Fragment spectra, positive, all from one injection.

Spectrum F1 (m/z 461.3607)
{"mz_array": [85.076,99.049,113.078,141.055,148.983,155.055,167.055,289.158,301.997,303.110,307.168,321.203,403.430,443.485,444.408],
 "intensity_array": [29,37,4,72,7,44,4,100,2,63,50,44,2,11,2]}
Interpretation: Low-mass fragments fit 141.055 C7H9O3+, 85.076 C4H9N2+. Formula: undetermined. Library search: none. RT 47.9 min.

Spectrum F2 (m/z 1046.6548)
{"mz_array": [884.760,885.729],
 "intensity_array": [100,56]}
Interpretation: Tentative composition C52H97NNaO18+. A better scan would help confirm this. RT 49.0 min.

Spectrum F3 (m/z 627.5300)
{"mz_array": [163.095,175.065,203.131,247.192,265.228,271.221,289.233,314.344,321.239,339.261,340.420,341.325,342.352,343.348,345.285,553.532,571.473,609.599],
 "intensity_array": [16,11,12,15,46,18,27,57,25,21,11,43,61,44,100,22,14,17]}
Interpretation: Composition C41H71O4+; not identified further. A better scan would help confirm this. Much of the strong signal is not assigned to this ion. RT 47.6 min.

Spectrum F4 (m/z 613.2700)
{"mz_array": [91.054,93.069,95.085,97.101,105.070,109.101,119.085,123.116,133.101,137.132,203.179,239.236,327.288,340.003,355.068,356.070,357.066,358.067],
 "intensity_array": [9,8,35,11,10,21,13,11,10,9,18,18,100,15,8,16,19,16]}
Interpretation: Low-mass fragments fit 137.132 C10H17+, 133.101 C10H13+, 123.116 C9H15+, 119.085 C9H11+, 109.101 C8H13+, 105.070 C8H9+, 97.101 C7H13+, 95.085 C7H11+, 93.069 C7H9+, 91.054 C7H7+. Formula: undetermined. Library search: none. RT 48.3 min.

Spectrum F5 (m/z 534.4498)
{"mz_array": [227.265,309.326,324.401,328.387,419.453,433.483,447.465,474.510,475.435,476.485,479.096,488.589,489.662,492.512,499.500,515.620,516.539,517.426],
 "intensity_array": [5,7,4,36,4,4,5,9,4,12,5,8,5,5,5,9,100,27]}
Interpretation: Tentative composition C33H60NO4+. A better scan would help confirm this. RT 47.4 min.

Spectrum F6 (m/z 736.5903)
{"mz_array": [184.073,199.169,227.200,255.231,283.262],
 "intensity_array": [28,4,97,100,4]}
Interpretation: Ion C40H82NO10+, likely [M+NH4]+ of C40H78O10; structure open. Likely class: Glycerolipids. A better scan would help confirm this. (p = 0.87). RT 47.4 min.
Structure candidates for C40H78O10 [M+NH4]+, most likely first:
  CCCCCCCCCCCCCC(=O)OCCOCCOCCOCCOCCOCCOCCOC(=O)CCCCCCCCCCC (in silico) (15%)
  something else (85%)
Annotated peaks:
  184.073 C9H12O4+•
  227.200 C14H27O2+
  255.231 C16H31O2+

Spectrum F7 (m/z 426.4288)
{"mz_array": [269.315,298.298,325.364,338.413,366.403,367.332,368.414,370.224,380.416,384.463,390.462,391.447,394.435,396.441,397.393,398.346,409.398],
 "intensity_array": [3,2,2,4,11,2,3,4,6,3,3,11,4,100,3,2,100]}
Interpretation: Tentative composition C27H56NO2+. A better scan would help confirm this. RT 49.1 min.

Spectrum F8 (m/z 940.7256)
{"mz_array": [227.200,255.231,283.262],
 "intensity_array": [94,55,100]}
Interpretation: Tentatively CCCCCCCCCCCCCCCC(=O)OCCOCCOCCOCCOCCOCCOCCOCCOCCOCCOCCOC(=O)CCCCCCCCCCC or a related isomer (C50H98O14, [M+NH4]+). (p = 0.52). RT 48.4 min.
Structure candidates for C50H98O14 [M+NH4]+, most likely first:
  CCCCCCCCCCCCCCCC(=O)OCCOCCOCCOCCOCCOCCOCCOCCOCCOCCOCCOC(=O)CCCCCCCCCCC (39%)
  something else (61%)
Annotated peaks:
  227.200 C14H27O2+
  255.231 C16H31O2+
  283.262 C18H35O2+

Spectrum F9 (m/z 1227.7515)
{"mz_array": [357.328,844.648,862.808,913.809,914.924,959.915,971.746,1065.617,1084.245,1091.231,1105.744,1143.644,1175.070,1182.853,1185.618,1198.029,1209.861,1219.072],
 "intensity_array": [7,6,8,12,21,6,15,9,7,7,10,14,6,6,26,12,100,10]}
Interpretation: Tentative composition C60H111N2O23+. This ion alone may not settle the call. Much of the strong signal is not assigned to this ion. RT 47.3 min.

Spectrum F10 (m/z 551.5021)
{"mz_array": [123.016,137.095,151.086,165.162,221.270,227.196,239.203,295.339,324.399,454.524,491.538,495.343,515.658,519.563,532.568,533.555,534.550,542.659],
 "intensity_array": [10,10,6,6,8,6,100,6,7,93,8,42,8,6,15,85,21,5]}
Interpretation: Composition C35H67O4+; not identified further. A better scan would help confirm this. RT 48.0 min.

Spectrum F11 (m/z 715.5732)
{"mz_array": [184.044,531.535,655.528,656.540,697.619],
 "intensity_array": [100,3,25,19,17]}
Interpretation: A weak lead: SM 35:2;O2, C40H79N2O6P, [M+H]+. A better scan would help confirm this. (p = 0.57). RT 49.1 min.
Annotated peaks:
  656.540 C38H75NO5P+ (C2H5NO lost)

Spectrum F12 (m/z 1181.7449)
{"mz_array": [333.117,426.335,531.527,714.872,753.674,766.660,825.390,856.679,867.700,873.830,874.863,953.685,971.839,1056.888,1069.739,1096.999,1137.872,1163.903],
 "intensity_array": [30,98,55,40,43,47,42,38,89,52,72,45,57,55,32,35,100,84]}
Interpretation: Tentative composition C59H109N2O21+. A better scan would help confirm this. RT 47.4 min.

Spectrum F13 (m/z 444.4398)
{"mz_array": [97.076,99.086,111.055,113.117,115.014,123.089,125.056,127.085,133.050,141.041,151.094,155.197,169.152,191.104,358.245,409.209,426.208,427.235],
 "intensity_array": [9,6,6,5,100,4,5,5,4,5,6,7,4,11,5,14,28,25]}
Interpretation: Tentative composition C27H58NO3+. A better scan would help confirm this. Much of the strong signal is not assigned to this ion. RT 48.3 min.

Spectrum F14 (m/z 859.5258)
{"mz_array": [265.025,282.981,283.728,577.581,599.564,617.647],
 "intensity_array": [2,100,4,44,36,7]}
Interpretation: Tentative composition C43H81NaO13P+. A better scan would help confirm this. (p = 0.71). RT 48.7 min.
Annotated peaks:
  282.981 C5H9NaO10P+

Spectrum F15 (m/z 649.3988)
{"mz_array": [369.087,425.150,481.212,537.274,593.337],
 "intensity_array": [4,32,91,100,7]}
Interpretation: Formula candidates: C40H58O5P+, score 0.25. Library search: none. RT 47.8 min.

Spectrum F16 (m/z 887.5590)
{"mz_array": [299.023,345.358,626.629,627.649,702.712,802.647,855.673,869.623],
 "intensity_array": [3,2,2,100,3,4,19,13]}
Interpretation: Composition C47H84O13P+; not identified further. A better scan would help confirm this. RT 47.8 min.

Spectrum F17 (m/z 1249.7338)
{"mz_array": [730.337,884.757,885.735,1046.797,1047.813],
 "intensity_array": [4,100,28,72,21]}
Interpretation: Tentatively CCCCCCCCCCCCCC=CC(O)C(COC1OC(CO)C(OC2OC(CO)C(OC3OC(CO)C(O)C(O)C3NC(C)=O)C(OC3OC(CO)C(O)C(O)C3O)C2O)C(O)C1O)NC(=O)CCCCCCCCCCCCCCC or a related isomer (C60H110N2O23, [M+Na]+). A better scan would help confirm this. (p = 0.52). RT 47.3 min.

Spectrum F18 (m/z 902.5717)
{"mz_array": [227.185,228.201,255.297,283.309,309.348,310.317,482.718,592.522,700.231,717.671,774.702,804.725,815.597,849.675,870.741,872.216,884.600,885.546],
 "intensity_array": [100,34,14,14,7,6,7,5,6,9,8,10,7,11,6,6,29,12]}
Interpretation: Tentative composition C47H85NO13P+. This ion alone may not settle the call. Much of the strong signal is not assigned to this ion. RT 47.5 min.

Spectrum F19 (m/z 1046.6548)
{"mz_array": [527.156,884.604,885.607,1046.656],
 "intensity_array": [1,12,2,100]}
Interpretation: Tentatively iGb3Cer d18:1/16:0, CCCCCCCCCCCCCC=CC(O)C(COC1OC(CO)C(OC2OC(CO)C(O)C(OC3OC(CO)C(O)C(O)C3O)C2O)C(O)C1O)NC(=O)CCCCCCCCCCCCCCC or a related isomer (C52H97NO18, [M+Na]+). (p = 0.51). RT 49.0 min.
Structure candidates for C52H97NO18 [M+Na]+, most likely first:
  CCCCCCCCCCCCCC=CC(O)C(COC1OC(CO)C(OC2OC(CO)C(OC3OC(CO)C(O)C(O)C3O)C(O)C2O)C(O)C1O)NC(=O)CCCCCCCCCCCCCCC (11%)
  iGb3Cer d18:1/16:0, CCCCCCCCCCCCCC=CC(O)C(COC1OC(CO)C(OC2OC(CO)C(O)C(OC3OC(CO)C(O)C(O)C3O)C2O)C(O)C1O)NC(=O)CCCCCCCCCCCCCCC (7%)
  something else (82%)
Annotated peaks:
  884.604 C46H87NNaO13+
  1046.656 C52H97NNaO18+ (precursor)

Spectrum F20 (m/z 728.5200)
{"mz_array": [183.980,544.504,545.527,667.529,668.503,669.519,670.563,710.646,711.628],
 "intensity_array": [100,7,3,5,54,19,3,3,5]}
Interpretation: Ion C40H75NO8P+, likely [M+H]+ of C40H74NO8P; structure open. Likely class: Glycerophospholipids. A better scan would help confirm this. (p = 0.74). RT 48.9 min.
Annotated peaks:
  668.503 C38H71NO6P+ (C2H4O2 lost)
  669.519 C39H74O6P+ (CHNO2 lost)

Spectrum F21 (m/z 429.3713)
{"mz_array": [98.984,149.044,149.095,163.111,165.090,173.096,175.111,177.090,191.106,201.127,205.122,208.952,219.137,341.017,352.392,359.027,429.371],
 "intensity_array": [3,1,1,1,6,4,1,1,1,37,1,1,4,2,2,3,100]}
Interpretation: Tentative composition C29H49O2+. (p = 0.68). RT 48.2 min.
Structure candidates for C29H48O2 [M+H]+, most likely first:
  Cc1c(C)c2c(c(C)c1O)C=CC(C)(CCCC(C)CCCC(C)CCCC(C)C)O2 (10%)
  something else (90%)
Annotated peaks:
  165.090 C10H13O2+
  173.096 C12H13O+
  201.127 C14H17O+
  219.137 C14H19O2+
  429.371 C29H49O2+ (precursor)

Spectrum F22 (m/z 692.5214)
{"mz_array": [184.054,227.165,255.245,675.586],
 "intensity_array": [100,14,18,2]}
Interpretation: Tentative composition C37H75NO8P+. A better scan would help confirm this. Much of the strong signal is not assigned to this ion. RT 48.8 min.

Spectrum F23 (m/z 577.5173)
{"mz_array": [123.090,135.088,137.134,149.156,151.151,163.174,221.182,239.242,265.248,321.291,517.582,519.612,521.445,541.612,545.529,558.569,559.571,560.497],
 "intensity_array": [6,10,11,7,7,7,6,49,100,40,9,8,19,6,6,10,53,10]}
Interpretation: Tentative composition C37H69O4+. A better scan would help confirm this. Much of the strong signal is not assigned to this ion. RT 48.5 min.

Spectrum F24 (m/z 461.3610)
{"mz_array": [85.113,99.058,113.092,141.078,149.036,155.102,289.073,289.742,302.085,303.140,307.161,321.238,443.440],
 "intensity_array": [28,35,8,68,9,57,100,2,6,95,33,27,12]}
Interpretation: Tentative composition C29H49O4+. A better scan would help confirm this. Much of the strong signal is not assigned to this ion. RT 49.0 min.

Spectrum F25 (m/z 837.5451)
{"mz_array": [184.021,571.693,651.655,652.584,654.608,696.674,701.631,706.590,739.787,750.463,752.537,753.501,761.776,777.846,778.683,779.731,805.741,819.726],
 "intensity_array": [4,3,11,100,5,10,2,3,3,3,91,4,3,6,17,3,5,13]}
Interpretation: Tentative composition C43H82O13P+. This ion alone may not settle the call. RT 48.8 min.

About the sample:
Sample origin: Homo sapiens
Instrument: LTQ Orbitrap Velos
Material: primary lung fibroblasts
Time: 36 h
Method: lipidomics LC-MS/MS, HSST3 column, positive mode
Treatment: mock infection (control)
Study: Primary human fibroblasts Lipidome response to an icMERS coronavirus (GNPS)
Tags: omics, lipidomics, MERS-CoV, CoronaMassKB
